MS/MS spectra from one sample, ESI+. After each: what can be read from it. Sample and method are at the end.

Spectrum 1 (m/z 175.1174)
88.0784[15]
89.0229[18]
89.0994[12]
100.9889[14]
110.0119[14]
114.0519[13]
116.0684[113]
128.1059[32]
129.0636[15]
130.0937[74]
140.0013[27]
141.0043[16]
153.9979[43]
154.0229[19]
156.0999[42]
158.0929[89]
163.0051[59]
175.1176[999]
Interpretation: Composition C6H15N4O2+; not identified further. A better scan would help confirm this. RT 17 s.

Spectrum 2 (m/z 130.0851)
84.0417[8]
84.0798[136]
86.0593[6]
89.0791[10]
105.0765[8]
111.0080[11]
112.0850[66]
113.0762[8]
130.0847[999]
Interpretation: C6H12NO2+; most likely C6H11NO2 as [M+H]+. No structure assigned. A better scan would help confirm this. Estimated probability 0.83. RT 18 s.
Assigned peaks: 84.0798: C5H10N+ (CH2O2 lost); 86.0593: C4H8NO+ (C2H4O lost); 130.0847: C6H12NO2+ precursor

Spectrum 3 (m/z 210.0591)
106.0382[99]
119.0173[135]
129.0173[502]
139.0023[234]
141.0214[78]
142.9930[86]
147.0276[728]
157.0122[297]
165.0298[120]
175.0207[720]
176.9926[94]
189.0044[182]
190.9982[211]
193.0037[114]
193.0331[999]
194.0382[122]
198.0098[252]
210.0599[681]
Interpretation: Composition C6H12NO7+; not identified further. A better scan would help confirm this. Estimated probability 0.97. RT 19 s.
Structure candidates for C6H8O7 [M+NH4]+, most likely first: Citric acid, O=C(O)CC(O)(CC(=O)O)C(=O)O (0.21); none of these (0.79)
Assigned peaks: 129.0173: C5H5O4+ (CH7NO3 lost); 147.0276: C5H7O5+ (CH5NO2 lost); 157.0122: C6H5O5+ (2 H2O + NH3 lost); 193.0331: C6H9O7+ (NH3 lost); 210.0599: C6H12NO7+ precursor

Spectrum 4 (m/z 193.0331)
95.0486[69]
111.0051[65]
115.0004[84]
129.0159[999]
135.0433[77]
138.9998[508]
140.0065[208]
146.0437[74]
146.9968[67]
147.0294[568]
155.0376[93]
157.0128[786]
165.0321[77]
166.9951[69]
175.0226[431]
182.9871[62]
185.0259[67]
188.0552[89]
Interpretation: Composition C6H9O7+; not identified further. A better scan would help confirm this. Estimated probability 0.97. RT 20 s.
Assigned peaks: 147.0294: C5H7O5+ (CH2O2 lost); 157.0128: C6H5O5+ (2 H2O lost); 175.0226: C6H7O6+ (H2O lost)

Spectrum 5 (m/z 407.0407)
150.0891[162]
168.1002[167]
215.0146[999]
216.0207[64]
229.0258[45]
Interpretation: Best ion formula, uncertain: C12H16NaO14+. This ion alone may not settle the call. Estimated probability 0.77. RT 21 s.
Assigned peaks: 215.0146: C6H8NaO7+

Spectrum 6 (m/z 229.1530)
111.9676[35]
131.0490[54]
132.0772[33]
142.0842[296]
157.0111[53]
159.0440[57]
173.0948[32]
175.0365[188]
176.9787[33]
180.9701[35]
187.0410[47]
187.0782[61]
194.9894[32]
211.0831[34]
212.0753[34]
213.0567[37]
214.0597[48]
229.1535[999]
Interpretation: Best ion formula, uncertain: C11H21N2O3+. A better scan would help confirm this. RT 21 s.

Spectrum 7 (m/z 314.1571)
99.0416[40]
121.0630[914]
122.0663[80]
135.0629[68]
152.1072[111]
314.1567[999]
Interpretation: Composition C15H24NO6+; not identified further. A better scan would help confirm this. RT 22 s.

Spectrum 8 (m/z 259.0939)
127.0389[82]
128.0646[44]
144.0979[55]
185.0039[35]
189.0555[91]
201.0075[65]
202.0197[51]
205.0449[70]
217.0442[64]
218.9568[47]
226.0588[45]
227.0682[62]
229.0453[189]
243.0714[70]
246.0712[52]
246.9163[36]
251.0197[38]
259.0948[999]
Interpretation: Best ion formula, uncertain: C13H16NaO4+. RT 23 s.

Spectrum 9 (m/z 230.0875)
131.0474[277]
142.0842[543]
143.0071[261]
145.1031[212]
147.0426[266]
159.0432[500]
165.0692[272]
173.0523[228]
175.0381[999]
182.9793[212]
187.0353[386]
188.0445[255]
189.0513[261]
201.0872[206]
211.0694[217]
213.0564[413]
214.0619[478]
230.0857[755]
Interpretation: No annotation. RT 23 s.

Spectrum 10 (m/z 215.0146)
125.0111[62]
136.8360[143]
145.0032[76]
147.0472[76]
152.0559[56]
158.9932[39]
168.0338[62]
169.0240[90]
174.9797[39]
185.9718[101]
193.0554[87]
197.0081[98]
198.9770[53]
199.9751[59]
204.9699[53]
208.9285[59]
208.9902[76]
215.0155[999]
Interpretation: Best ion formula, uncertain: C6H8NaO7+. This ion alone may not settle the call. RT 23 s.

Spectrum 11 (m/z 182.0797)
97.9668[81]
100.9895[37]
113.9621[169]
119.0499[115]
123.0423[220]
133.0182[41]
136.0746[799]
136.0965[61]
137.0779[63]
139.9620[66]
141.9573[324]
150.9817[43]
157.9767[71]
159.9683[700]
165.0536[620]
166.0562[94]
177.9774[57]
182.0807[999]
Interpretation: [M+H]+ of C9H11NO3: Tyrosine, NC(Cc1ccc(O)cc1)C(=O)O. RT 24 s.

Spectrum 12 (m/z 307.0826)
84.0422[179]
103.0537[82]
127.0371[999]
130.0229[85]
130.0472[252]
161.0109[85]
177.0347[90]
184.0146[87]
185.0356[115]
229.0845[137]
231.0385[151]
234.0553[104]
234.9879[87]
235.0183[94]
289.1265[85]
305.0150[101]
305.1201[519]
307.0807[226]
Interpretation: Best ion formula, uncertain: C15H15O7+. The call may need more than this one scan. Some main peaks are unassigned, so the spectrum may be mixed. RT 25 s.

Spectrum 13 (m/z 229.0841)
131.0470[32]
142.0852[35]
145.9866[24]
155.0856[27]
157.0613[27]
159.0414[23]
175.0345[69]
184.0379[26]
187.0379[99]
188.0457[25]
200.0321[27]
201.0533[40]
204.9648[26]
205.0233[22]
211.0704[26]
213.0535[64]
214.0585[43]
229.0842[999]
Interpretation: Composition C14H13O3+; not identified further. A better scan would help confirm this. RT 26 s.

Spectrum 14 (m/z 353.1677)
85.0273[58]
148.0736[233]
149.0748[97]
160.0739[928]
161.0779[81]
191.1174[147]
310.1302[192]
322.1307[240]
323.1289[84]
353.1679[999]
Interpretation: [M+H]+ of C17H24N2O6; a weak lead is CNCCc1c[nH]c2ccc(OC3OC(CO)C(O)C(O)C3O)cc12 or something close to it. Estimated probability 0.61. RT 30 s.
Structure candidates for C17H24N2O6 [M+H]+, most likely first: CNCCc1c[nH]c2ccc(OC3OC(CO)C(O)C(O)C3O)cc12 (0.61); CNCCc1c[nH]c2cc(OC3OC(CO)C(O)C(O)C3O)ccc12 (in silico) (0.03); none of these (0.36)
Assigned peaks: 85.0273: C4H5O2+; 191.1174: C11H15N2O+; 310.1302: C15H20NO6+ (C2H5N lost); 322.1307: C16H20NO6+ (CH5N lost); 353.1679: C17H25N2O6+ precursor

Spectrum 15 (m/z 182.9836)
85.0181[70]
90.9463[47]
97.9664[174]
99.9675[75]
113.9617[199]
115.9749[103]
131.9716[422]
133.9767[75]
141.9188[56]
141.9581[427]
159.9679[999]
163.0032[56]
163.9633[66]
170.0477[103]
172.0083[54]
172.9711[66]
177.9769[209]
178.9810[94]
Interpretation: Reads as inorganic or metal-containing ion. Estimated probability 0.80. RT 32 s.

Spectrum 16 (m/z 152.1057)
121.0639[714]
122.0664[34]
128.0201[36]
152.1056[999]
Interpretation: Best ion formula, uncertain: C9H14NO+. A better scan would help confirm this. Estimated probability 0.85. RT 33 s.
Assigned peaks: 121.0639: C8H9O+ (CH5N lost); 152.1056: C9H14NO+ precursor

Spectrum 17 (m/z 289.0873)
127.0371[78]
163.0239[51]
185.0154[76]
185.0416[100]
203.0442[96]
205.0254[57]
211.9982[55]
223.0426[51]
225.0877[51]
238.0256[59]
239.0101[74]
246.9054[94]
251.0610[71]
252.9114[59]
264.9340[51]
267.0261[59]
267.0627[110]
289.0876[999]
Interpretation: Best ion formula, uncertain: C10H18NaO8+. A better scan would help confirm this. RT 35 s.

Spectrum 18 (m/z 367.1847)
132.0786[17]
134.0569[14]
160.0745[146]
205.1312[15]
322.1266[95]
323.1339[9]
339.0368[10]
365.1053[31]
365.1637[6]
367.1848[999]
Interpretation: [M+H]+ of C18H26N2O6; a weak lead is CN(C)CCc1c[nH]c2ccc(OC3OC(CO)C(O)C(O)C3O)cc12 or something close to it. Estimated probability 0.52. RT 36 s.
Structure candidates for C18H26N2O6 [M+H]+, most likely first: CN(C)CCc1c[nH]c2ccc(OC3OC(CO)C(O)C(O)C3O)cc12 (0.52); CN(C)CCc1c[nH]c2cc(OC3OC(CO)C(O)C(O)C3O)ccc12 (0.18); none of these (0.30)
Assigned peaks: 160.0745: C10H10NO+; 322.1266: C16H20NO6+ (C2H7N lost); 367.1848: C18H27N2O6+ precursor

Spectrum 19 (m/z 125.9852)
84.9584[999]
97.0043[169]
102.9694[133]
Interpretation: Probably not a sample metabolite as such: calcium adduct ion, CaC3H4NO2+. A better scan would help confirm this. Estimated probability 0.83. RT 36 s.

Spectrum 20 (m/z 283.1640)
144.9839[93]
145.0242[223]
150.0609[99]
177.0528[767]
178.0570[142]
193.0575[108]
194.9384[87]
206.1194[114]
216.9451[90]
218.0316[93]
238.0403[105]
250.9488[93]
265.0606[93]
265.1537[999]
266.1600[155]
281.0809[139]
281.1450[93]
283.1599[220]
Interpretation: Best ion formula, uncertain: C14H23N2O4+. A better scan would help confirm this. RT 39 s.

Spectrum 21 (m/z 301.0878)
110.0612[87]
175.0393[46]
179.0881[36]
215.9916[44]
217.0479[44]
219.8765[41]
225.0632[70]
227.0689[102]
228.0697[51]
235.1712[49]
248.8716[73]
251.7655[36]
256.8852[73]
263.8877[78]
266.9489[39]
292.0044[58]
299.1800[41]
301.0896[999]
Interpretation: Best ion formula, uncertain: C11H18NaO8+. This ion alone may not settle the call. RT 39 s.

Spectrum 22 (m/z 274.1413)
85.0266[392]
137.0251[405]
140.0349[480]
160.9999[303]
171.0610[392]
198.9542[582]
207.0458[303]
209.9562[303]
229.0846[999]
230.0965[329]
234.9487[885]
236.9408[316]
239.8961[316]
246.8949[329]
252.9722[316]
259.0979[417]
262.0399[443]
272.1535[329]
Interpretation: Best ion formula, uncertain: C16H20NO3+. A better scan would help confirm this. Some main peaks are unassigned, so the spectrum may be mixed. RT 39 s.

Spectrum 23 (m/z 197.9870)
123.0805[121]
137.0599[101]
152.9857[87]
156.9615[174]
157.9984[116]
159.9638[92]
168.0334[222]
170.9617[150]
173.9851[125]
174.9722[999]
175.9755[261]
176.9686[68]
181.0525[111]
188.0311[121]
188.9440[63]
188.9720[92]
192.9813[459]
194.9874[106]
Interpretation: Reads as inorganic or metal-containing ion. A better scan would help confirm this. Estimated probability 0.74. RT 43 s.

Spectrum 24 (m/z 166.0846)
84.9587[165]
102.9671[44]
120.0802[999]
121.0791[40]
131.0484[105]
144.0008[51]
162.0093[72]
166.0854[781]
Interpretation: [M+H]+ of C9H11NO2; best candidate, uncertain: Phenylalanine, NC(Cc1ccccc1)C(=O)O. A better scan would help confirm this. Estimated probability 0.65. RT 45 s.
Structure candidates for C9H11NO2 [M+H]+, most likely first: Phenylalanine, NC(Cc1ccccc1)C(=O)O (0.65); none of these (0.35)
Assigned peaks: 120.0802: C8H10N+ (CH2O2 lost); 131.0484: C9H7O+ (H2O + NH3 lost); 166.0854: C9H12NO2+ precursor

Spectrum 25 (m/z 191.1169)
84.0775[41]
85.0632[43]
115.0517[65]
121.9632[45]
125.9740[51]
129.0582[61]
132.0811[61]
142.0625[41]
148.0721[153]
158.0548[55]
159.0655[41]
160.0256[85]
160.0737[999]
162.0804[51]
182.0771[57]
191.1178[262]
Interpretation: Composition C11H15N2O+; not identified further. A better scan would help confirm this. Some main peaks are unassigned, so the spectrum may be mixed. RT 46 s.

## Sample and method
Sample origin: Citrus sinensis
Mass spectrometer: maXis 4G
Preparation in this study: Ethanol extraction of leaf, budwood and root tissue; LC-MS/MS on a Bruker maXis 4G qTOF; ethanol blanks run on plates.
Material: Leaf
Strain: Parson Brown scion
Genotype: rootstock Sour Orange
Setting: orchard grove
Health: Sick
Extract: ethanol
Disease rating: 3
Study: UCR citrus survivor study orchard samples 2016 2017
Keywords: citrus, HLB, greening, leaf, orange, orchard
